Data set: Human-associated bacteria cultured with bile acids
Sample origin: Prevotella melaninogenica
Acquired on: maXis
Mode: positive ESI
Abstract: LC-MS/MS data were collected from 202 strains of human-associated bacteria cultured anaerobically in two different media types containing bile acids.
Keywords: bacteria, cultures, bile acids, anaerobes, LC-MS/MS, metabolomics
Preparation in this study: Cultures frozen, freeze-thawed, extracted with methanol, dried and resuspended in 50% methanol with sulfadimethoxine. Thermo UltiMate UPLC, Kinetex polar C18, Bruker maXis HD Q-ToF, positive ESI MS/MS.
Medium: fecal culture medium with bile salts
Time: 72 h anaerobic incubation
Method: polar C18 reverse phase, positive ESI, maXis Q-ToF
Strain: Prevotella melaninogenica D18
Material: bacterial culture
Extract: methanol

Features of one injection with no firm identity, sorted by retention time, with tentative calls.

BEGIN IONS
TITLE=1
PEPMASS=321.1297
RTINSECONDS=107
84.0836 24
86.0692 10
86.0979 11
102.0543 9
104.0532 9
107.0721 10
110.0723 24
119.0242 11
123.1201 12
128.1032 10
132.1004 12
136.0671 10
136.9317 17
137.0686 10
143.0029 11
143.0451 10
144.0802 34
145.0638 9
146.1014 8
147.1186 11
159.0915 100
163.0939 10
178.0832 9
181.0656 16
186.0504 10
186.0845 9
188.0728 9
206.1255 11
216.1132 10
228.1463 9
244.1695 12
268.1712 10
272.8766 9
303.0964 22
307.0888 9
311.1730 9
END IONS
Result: By mass alone: 144.0802 C10H10N+, 143.0451 C5H7N2O3+, 102.0543 C4H8NO2+. Ranked ion formulas (unconfirmed): C12H21N2O8+ (score 0.10, explains 47%). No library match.

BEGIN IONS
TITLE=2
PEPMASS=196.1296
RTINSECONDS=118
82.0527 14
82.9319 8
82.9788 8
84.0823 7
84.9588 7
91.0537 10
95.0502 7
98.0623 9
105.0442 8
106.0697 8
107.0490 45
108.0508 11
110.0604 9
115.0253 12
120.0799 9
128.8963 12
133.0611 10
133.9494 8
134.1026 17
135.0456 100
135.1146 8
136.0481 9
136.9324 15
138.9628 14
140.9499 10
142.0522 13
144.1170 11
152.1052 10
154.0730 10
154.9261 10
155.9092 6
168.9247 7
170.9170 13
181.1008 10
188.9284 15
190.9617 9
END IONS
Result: By mass alone: 120.0799 C8H10N+. No formula scored well. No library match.

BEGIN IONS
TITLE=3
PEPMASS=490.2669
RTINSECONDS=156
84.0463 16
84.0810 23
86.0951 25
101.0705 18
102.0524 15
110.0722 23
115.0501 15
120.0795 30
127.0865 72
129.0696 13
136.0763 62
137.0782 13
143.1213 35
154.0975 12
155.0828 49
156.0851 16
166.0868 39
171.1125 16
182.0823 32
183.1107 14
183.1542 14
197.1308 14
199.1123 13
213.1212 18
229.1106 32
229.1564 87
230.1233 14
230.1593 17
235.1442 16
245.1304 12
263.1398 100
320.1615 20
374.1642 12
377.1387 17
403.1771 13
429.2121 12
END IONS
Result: Ion formula probably C24H36N5O6+. Estimated probability 0.53.
Peaks: 429.2121 C22H29N4O5+ (C2H7NO lost) | 374.1642 C23H22N2O3+• | 320.1615 C16H22N3O4+ | 263.1398 C14H19N2O3+ | 235.1442 C13H19N2O2+ | 229.1564 C14H19N3+• | 229.1106 C14H15NO2+• | 213.1212 C8H15N5O2+• | 199.1123 C14H15O+ | 183.1107 C7H13N5O+• | 171.1125 C8H15N2O2+ | 166.0868 C9H12NO2+ | 154.0975 C7H12N3O+ | 136.0763 C8H10NO+ | 129.0696 C10H9+ | 127.0865 C6H11N2O+ | 115.0501 C4H7N2O2+ | 101.0705 C4H9N2O+ | 84.0810 C5H10N+
